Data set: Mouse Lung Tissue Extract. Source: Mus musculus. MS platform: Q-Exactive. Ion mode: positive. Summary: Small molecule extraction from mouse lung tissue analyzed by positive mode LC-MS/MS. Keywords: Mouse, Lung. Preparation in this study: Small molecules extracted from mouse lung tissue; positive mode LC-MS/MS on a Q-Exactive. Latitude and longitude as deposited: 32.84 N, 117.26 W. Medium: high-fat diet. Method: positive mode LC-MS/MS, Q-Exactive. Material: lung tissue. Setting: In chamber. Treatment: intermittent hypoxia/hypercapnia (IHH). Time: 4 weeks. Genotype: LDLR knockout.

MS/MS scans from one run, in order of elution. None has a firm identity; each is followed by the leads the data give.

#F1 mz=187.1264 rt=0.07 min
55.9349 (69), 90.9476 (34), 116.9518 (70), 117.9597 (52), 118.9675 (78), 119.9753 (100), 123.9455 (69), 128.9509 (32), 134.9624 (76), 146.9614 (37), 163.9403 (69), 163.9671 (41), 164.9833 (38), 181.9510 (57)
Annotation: Reads as inorganic or metal-containing ion.

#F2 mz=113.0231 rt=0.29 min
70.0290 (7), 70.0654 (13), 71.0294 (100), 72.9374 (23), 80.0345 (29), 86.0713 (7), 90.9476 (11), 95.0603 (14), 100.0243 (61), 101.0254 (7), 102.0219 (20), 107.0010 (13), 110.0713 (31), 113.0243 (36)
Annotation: Not annotated.

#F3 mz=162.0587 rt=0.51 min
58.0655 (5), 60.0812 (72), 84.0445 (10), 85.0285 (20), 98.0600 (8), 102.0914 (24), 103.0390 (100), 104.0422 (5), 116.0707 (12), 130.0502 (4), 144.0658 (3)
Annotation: Tentative composition C6H12NO2S+. This spectrum alone may not be enough to confirm it.
Ranked candidates for C6H11NO2S [M+H]+: 0.07 CC1(C)NC(C(=O)O)CS1; 0.07 2-ethyl-1,3-thiazolidine-4-carboxylic acid, CCC1NC(C(=O)O)CS1; 0.86 other
Peak assignments: 58.0655 C3H8N+; 60.0812 C3H10N+; 84.0445 C4H6NO+ (C2H6OS lost); 85.0285 C4H5O2+ (C2H7NS lost); 98.0600 C5H8NO+ (CH4OS lost); 102.0914 C5H12NO+ (COS lost); 116.0707 C5H10NO2+ (CH2S lost)

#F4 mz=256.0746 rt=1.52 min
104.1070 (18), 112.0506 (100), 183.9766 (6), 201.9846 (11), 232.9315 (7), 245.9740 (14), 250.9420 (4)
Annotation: Candidate ion formulas, none certain: C10H14N3O3S+ (score 0.24, explains 45%).

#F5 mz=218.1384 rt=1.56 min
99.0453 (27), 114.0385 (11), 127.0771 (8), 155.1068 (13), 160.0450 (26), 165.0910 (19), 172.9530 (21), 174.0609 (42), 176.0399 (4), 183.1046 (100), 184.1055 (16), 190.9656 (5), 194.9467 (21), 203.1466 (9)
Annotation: Tentative composition C10H20NO4+. This spectrum alone may not be enough to confirm it.

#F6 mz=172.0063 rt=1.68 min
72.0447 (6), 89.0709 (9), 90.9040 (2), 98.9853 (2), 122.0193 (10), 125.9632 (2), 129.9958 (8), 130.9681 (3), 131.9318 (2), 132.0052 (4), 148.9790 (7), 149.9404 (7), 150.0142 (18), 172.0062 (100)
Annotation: Tentative composition C6H6NO3S+.

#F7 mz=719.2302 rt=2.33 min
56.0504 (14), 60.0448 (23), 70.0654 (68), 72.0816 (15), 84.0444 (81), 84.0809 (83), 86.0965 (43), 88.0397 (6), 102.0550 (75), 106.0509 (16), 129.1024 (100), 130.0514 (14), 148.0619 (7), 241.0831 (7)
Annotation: Low-mass fragments fit 102.0550 C4H8NO2+, 88.0397 C3H6NO2+, 86.0965 C5H12N+, 84.0809 C5H10N+, 84.0444 C4H6NO+, 72.0816 C4H10N+, 70.0654 C4H8N+, 60.0448 C2H6NO+, 56.0504 C3H6N+. Possible markers: 84.0809 (lysine or pipecolate immonium), 84.0444 (glutamate or glutamine fragment), 70.0654 (proline immonium).

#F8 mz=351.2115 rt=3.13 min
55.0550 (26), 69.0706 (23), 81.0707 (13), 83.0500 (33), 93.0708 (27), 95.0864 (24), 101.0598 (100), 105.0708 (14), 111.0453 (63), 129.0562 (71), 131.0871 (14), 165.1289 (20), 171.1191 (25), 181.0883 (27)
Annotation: Low-mass fragments fit 105.0708 C8H9+, 95.0864 C7H11+, 93.0708 C7H9+, 83.0500 C5H7O+, 81.0707 C6H9+, 69.0706 C5H9+, 55.0550 C4H7+.

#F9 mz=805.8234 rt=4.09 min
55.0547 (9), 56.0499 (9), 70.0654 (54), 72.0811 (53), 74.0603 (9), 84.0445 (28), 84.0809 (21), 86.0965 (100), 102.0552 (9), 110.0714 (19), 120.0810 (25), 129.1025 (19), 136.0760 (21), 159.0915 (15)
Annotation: Low-mass fragments fit 159.0915 C10H11N2+, 120.0810 C8H10N+, 102.0552 C4H8NO2+, 86.0965 C5H12N+, 84.0809 C5H10N+, 84.0445 C4H6NO+, 74.0603 C3H8NO+, 72.0811 C4H10N+, 70.0654 C4H8N+, 56.0499 C3H6N+, 55.0547 C4H7+. Possible markers: 120.0810 (phenylalanine immonium), 86.0965 (leucine or isoleucine immonium), 84.0809 (lysine or pipecolate immonium).

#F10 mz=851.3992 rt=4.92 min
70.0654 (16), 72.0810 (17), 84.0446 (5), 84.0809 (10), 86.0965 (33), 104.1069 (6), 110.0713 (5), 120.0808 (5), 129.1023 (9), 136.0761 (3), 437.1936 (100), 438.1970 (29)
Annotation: Low-mass fragments fit 120.0808 C8H10N+, 104.1069 C5H14NO+, 86.0965 C5H12N+, 84.0809 C5H10N+, 84.0446 C4H6NO+, 72.0810 C4H10N+, 70.0654 C4H8N+. Possible markers: 70.0654 (proline immonium).

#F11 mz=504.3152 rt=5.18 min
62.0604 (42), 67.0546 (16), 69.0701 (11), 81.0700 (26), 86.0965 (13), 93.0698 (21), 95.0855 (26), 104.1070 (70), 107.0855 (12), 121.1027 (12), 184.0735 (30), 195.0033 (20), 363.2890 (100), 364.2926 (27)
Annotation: Low-mass fragments fit 107.0855 C8H11+, 104.1070 C5H14NO+, 95.0855 C7H11+, 93.0698 C7H9+, 86.0965 C5H12N+, 81.0700 C6H9+, 69.0701 C5H9+, 67.0546 C5H7+, 62.0604 C2H8NO+. Possible markers: 104.1070 (choline).

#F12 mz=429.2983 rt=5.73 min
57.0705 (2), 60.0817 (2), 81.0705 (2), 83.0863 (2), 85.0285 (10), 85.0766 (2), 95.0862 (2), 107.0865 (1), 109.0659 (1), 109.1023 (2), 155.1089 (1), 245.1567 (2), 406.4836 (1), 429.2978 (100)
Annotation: Tentative composition C25H42NaO4+. Another ion of the same compound would help confirm this.
Peak assignments: 57.0705 C4H9+; 81.0705 C6H9+; 83.0863 C6H11+; 85.0285 C4H5O2+; 95.0862 C7H11+; 107.0865 C8H11+; 109.0659 C7H9O+; 109.1023 C8H13+; 429.2978 C25H42NaO4+ (precursor)

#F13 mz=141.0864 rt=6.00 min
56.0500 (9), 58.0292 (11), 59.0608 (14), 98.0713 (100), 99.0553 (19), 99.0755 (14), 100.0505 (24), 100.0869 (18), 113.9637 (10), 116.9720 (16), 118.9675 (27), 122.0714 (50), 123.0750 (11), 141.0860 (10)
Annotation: No annotation.

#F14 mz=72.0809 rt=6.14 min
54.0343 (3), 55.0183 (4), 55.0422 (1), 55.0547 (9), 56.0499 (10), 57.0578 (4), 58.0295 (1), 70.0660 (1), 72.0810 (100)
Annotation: Ion C4H10N+, likely [M+H]+ of C4H9N; structure open.
Ranked candidates for C4H9N [M+H]+: 0.26 Pyrrolidine, C1CCNC1; 0.08 3-Buten-1-amine, C=CCCN; 0.03 cyclopropyl(methanidyl)azanium, [CH2-][NH2+]C1CC1; 0.63 other
Peak assignments: 55.0547 C4H7+ (NH3 lost); 56.0499 C3H6N+ (CH4 lost); 72.0810 C4H10N+ (precursor)

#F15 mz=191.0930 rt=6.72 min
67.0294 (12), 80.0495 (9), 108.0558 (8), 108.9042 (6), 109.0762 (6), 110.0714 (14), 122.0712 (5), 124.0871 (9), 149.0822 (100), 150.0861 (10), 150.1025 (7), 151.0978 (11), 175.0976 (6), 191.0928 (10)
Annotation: Ion C9H11N4O+, likely [M+H]+ of C9H10N4O; structure open.
Peak assignments: 67.0294 C3H3N2+; 80.0495 C5H6N+; 108.0558 C5H6N3+ (C4H5NO lost); 109.0762 C6H9N2+ (C3H2N2O lost); 110.0714 C5H8N3+ (C4H3NO lost); 122.0712 C6H8N3+ (C3H3NO lost); 124.0871 C6H10N3+ (C3HNO lost); 149.0822 C7H9N4+ (C2H2O lost); 191.0928 C9H11N4O+ (precursor)

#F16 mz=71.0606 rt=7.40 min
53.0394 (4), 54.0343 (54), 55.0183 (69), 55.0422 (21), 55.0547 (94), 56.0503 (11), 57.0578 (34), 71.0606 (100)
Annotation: Ion C3H7N2+, likely [M+H]+ of C3H6N2; structure open.

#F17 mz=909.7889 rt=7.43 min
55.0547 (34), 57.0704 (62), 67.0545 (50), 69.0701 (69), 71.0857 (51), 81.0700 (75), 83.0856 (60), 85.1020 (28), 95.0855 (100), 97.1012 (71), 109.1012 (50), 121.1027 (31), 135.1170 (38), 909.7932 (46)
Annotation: Ion C57H106NaO6+, likely [M+Na]+ of C57H106O6; structure open.
Peak assignments: 55.0547 C4H7+; 57.0704 C4H9+; 67.0545 C5H7+; 69.0701 C5H9+; 71.0857 C5H11+; 81.0700 C6H9+; 83.0856 C6H11+; 85.1020 C6H13+; 95.0855 C7H11+; 97.1012 C7H13+; 109.1012 C8H13+; 135.1170 C10H15+; 909.7932 C57H106NaO6+ (precursor)

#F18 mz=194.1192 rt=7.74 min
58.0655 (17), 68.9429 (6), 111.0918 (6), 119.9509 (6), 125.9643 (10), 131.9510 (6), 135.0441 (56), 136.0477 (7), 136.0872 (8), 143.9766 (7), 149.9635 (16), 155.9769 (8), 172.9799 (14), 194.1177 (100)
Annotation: Low-mass fragments fit 58.0655 C3H8N+.

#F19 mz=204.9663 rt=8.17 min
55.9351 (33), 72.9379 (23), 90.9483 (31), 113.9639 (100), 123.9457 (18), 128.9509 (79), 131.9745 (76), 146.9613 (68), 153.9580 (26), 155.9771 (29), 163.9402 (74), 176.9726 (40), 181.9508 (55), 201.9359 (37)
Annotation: Reads as inorganic or metal-containing ion.

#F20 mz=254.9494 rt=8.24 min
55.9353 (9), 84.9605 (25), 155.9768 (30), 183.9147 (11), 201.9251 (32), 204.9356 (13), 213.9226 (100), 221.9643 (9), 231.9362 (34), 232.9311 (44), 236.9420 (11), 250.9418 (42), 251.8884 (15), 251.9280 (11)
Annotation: Reads as inorganic or metal-containing ion.

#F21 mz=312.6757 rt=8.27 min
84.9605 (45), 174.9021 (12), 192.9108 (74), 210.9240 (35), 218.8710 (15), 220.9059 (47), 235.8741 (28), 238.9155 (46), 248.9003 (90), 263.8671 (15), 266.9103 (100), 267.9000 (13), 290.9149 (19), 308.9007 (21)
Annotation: Reads as inorganic or metal-containing ion.

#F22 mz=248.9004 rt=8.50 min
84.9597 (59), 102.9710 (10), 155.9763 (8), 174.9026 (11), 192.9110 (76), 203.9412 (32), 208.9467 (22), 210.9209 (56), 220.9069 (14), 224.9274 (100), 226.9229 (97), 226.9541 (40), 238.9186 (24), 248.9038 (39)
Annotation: Reads as inorganic or metal-containing ion.
